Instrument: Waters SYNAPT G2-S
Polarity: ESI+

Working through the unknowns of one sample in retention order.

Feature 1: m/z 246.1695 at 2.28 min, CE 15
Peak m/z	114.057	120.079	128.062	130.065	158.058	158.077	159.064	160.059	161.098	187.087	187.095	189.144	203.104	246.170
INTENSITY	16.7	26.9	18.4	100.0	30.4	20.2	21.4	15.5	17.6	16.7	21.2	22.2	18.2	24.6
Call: Ion formula probably C12H24NO4+. A better scan would help confirm this.

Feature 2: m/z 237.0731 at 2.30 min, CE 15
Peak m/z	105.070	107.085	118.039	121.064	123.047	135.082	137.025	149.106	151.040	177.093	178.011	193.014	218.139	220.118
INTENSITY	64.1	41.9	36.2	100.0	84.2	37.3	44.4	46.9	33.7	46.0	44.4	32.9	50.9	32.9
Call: Not annotated.

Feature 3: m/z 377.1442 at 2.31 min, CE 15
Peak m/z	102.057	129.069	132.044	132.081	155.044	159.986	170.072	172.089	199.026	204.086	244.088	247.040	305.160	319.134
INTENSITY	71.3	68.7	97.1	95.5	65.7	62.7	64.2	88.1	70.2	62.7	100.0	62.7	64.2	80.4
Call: Likely Riboflavin, Cc1cc2nc3c(=O)[nH]c(=O)nc-3n(CC(O)C(O)C(O)CO)c2cc1C (C17H20N4O6, [M+H]+). Likely class: Pteridines and derivatives. A better scan would help confirm this.
Fragment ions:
  129.069 C10H9+
  132.044 C8H6NO+
  132.081 C9H10N+
  155.044 C6H7N2O3+
  170.072 C10H8N3+
  204.086 C8H14NO5+
  244.088 C16H10N3+
  305.160 C15H21N4O3+
Chance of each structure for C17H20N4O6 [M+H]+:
  Riboflavin, Cc1cc2nc3c(=O)[nH]c(=O)nc-3n(CC(O)C(O)C(O)CO)c2cc1C: 0.70
  Cc1cc2nc(-c3nnco3)c(=O)n(CC(O)C(O)C(O)CO)c2cc1C: 0.06
  Cc1cc2nc3[nH]c(=O)n(CC(O)C(O)C(O)CO)c(=O)c3nc2cc1C: 0.05
  Cc1cccc2c1nc1c(=O)n(C)c(=O)nc-1n2CC(O)C(O)C(O)CO: 0.03
  not listed: 0.16

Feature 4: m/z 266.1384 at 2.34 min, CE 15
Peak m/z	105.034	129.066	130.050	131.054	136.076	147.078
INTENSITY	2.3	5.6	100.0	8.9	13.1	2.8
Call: Ion formula probably C14H20NO4+. A better scan would help confirm this.
Fragment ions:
  130.050 C5H8NO3+
  136.076 C8H10NO+

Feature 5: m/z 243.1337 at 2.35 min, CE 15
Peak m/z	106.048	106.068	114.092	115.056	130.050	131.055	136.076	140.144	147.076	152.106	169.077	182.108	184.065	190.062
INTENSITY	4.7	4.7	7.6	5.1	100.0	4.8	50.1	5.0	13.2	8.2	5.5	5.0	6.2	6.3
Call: Ion formula probably C11H19N2O4+. Likely class: Carboxylic acids and derivatives.
Fragment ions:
  114.092 C6H12NO+
  115.056 C9H7+
  130.050 C5H8NO3+
  136.076 C8H10NO+
  140.144 C9H18N+
  147.076 C5H11N2O3+
  152.106 C9H14NO+

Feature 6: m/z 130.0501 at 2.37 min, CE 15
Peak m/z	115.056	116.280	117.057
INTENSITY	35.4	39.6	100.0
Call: Ion formula probably C5H8NO3+. A better scan would help confirm this. Some main peaks are unassigned, so the spectrum may be mixed.

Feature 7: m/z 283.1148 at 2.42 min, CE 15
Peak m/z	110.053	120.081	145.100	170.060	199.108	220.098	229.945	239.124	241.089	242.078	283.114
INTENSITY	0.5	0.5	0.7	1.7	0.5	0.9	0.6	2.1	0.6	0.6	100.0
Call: Losses from the precursor: CO2 to 239.124. By mass alone: 120.081 C8H10N+. Possible markers: 120.081 (phenylalanine immonium).

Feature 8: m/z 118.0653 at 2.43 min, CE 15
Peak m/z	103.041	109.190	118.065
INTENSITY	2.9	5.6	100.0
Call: Ion formula probably C8H8N+. A better scan would help confirm this.

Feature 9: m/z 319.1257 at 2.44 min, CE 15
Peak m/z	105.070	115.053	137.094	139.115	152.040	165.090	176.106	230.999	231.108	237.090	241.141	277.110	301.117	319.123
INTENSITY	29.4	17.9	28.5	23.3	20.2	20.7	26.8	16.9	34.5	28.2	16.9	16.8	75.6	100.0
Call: Losses from the precursor: H2O to 301.117. By mass alone: 105.070 C8H9+. Candidate ion formulas, none certain: C14H20N2NaO5+ (72% of fragment height).

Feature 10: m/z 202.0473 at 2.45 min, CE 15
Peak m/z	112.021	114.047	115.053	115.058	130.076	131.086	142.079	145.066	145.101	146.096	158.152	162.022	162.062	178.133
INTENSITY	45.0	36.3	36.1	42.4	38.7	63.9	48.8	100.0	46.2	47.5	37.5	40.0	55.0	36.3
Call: The ion is C9H9NNaO3+. Another ion of the same compound would help confirm this. Some main peaks are unassigned, so the spectrum may be mixed.

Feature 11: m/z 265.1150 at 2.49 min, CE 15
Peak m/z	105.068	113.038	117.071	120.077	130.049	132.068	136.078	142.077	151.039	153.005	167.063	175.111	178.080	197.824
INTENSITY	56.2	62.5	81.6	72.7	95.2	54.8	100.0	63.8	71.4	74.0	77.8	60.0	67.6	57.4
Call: Ion C11H18N2NaO4+, likely [M+Na]+ of C11H18N2O4; structure open. Likely class: Carboxylic acids and derivatives. Another ion of the same compound would help confirm this.
Fragment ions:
  113.038 C9H5+
  117.071 C9H9+
  130.049 C5H8NO3+
  151.039 C8H7O3+
  175.111 C10H16NaO+

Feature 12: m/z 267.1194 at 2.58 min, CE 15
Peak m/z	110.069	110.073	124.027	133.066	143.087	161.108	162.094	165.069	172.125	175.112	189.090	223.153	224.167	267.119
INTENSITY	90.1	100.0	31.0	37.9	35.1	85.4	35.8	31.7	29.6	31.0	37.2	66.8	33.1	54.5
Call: By mass alone: 143.087 C11H11+.

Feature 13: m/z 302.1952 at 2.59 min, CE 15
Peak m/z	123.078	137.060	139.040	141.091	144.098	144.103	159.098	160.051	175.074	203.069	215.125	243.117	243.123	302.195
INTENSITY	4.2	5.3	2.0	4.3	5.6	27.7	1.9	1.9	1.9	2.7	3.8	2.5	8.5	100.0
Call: Losses from the precursor: C3H9N to 243.123. By mass alone: 144.103 C7H14NO2+. Candidate ion formulas, none certain: C15H28NO5+ (56% of fragment height).

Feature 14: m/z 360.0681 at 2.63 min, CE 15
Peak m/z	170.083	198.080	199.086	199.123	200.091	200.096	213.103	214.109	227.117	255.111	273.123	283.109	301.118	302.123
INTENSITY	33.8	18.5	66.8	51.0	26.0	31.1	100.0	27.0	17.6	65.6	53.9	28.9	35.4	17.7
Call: Likely metal adduct ion.

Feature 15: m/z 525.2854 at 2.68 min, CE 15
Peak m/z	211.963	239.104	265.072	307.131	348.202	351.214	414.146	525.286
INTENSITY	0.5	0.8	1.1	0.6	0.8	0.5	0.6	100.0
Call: The ion is C22H46NaO12+. Another ion of the same compound would help confirm this.

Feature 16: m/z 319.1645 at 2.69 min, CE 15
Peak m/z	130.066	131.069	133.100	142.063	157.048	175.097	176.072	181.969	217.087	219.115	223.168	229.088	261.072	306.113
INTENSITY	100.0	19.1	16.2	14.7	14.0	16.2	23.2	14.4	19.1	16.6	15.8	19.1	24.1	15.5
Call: Ion C17H23N2O4+, likely [M+H]+ of C17H22N2O4; structure open. A better scan would help confirm this.
Fragment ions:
  130.066 C9H8N+
  133.100 C10H13+
  157.048 C7H9O4+
  175.097 C8H15O4+
  176.072 C10H10NO2+
  217.087 C13H13O3+
  223.168 C14H23O2+
  229.088 C14H13O3+

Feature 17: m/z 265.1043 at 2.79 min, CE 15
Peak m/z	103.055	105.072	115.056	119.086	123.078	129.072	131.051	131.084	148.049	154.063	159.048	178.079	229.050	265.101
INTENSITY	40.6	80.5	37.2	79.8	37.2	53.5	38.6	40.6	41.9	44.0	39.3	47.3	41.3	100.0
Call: By mass alone: 119.086 C9H11+, 103.055 C8H7+.

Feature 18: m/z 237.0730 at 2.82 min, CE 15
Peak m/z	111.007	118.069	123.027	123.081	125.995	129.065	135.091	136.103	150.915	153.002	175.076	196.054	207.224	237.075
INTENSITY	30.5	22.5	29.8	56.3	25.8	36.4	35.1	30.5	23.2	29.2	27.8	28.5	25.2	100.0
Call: Unassigned.

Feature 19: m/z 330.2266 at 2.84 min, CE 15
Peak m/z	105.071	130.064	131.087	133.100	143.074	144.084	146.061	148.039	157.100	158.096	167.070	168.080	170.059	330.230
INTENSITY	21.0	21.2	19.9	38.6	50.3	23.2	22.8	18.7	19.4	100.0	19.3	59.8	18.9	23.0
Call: Candidate ion formulas, none certain: C17H32NO5+ (74% of fragment height). If C17H32NO5+: main product ions: 168.080 C12H10N+, 167.070 C9H11O3+, 158.096 C11H12N+, 148.039 C8H6NO2+, 146.061 C9H8NO+, 133.100 C10H13+, 130.064 C9H8N+, 105.071 C8H9+.

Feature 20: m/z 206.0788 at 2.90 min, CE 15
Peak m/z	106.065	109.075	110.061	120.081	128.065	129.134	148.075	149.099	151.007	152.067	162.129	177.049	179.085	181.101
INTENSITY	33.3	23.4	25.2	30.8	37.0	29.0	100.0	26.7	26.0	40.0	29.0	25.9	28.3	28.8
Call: By mass alone: 120.081 C8H10N+, 110.061 C6H8NO+, 106.065 C7H8N+. Possible markers: 120.081 (phenylalanine immonium).

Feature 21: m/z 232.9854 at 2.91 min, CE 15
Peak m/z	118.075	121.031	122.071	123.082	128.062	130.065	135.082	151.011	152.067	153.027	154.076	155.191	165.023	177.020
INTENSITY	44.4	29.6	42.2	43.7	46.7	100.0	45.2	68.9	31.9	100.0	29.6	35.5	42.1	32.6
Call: Losses from the precursor: SO3 to 153.027.

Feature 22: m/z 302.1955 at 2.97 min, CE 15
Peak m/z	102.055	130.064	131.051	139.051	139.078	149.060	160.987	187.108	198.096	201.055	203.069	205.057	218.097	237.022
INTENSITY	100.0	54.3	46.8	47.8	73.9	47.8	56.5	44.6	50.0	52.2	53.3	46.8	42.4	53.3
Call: Ion formula probably C15H28NO5+. This spectrum alone may not be enough to confirm it. Some main peaks are unassigned, so the spectrum may be mixed.

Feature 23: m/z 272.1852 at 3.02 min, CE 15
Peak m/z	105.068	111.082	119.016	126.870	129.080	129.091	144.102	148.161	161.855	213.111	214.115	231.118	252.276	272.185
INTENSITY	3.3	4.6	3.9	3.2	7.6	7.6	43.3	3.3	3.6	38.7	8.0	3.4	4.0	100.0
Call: Losses from the precursor: C3H9N to 213.111. Candidate ion formulas, none certain: C14H26NO4+ (47% of fragment height). If C14H26NO4+: fragment formulas: 213.111 C11H17O4+, 144.102 C7H14NO2+, 129.091 C7H13O2+, 111.082 C7H11O+.

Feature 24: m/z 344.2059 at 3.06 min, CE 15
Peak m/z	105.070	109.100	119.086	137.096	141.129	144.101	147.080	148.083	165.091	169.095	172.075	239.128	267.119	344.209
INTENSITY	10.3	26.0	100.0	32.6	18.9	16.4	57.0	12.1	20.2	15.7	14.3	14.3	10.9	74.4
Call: Ion C17H30NO6+, likely [M+H]+ of C17H29NO6; structure open. A better scan would help confirm this.
Fragment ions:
  105.070 C8H9+
  109.100 C8H13+
  119.086 C9H11+
  137.096 C9H13O+
  144.101 C7H14NO2+
  147.080 C10H11O+
  165.091 C10H13O2+
  172.075 C11H10NO+
  239.128 C13H19O4+
  344.209 C17H30NO6+ precursor

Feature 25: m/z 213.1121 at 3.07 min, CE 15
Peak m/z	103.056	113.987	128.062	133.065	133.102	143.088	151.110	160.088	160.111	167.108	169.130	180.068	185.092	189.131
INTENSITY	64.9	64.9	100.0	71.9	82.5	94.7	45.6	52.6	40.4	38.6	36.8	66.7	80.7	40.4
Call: Ion formula probably C11H17O4+. Some main peaks are unassigned, so the spectrum may be mixed.

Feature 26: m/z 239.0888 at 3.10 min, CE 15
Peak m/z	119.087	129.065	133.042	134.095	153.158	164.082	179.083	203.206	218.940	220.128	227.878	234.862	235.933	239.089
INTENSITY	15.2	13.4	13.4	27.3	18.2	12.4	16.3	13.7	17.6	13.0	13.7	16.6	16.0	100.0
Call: Ion formula probably C10H16NaO5+. This spectrum alone may not be enough to confirm it. Some main peaks are unassigned, so the spectrum may be mixed.

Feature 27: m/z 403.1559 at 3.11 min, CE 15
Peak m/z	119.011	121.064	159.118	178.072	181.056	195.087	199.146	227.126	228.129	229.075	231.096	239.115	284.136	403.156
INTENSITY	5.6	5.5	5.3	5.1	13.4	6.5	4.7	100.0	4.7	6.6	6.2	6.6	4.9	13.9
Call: The ion is C16H28NaO10+. A better scan would help confirm this.
Fragment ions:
  119.011 C5H4NaO2+
  121.064 C8H9O+
  159.118 C12H15+
  195.087 C7H15O6+
  227.126 C10H20NaO4+
  403.156 C16H28NaO10+ precursor

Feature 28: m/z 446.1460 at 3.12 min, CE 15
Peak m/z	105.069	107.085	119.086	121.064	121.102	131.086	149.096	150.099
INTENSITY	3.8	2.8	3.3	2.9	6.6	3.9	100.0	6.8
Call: By mass alone: 121.102 C9H13+.

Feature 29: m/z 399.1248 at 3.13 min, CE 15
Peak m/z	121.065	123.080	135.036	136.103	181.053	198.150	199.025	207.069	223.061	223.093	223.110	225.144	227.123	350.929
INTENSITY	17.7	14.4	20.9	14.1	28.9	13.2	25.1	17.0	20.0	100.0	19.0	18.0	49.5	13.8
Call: Losses from the precursor: C6H8O6 to 223.093.
